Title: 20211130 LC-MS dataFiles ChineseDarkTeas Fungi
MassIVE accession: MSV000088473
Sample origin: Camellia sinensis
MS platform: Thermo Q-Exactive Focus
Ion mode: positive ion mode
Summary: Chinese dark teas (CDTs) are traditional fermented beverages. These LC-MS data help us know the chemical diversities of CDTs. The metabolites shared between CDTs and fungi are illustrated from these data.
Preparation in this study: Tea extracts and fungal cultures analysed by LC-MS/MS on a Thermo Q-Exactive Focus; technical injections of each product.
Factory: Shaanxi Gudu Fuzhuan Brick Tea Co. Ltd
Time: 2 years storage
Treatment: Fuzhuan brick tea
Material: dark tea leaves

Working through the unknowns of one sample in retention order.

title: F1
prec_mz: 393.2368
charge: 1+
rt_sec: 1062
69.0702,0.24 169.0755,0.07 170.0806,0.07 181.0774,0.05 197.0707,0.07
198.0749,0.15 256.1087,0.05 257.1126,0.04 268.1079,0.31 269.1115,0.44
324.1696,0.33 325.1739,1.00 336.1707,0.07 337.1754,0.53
Composition C24H30N3O2+; not identified further. What was isolated is the M+1 isotope of that ion.

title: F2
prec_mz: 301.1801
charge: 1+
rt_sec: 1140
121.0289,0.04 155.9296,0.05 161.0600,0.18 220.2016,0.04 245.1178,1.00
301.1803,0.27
Likely CCCC=CC=Cc1c(O)cc(C=CC(C)C)c(O)c1C=O (C19H24O3, [M+H]+).
Peak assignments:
121.0289 C7H5O2+
161.0600 C10H9O2+
245.1178 C15H17O3+ loss of C4H8
301.1803 precursor
Ranked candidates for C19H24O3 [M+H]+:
CCCC=CC=Cc1c(O)cc(C=CC(C)C)c(O)c1C=O, p=0.84
none of these, p=0.16

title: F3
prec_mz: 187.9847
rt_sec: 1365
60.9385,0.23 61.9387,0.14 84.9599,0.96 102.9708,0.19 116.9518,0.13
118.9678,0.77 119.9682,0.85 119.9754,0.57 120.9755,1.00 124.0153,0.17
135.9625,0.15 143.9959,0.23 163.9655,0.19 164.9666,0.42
Likely inorganic or metal-containing ion.
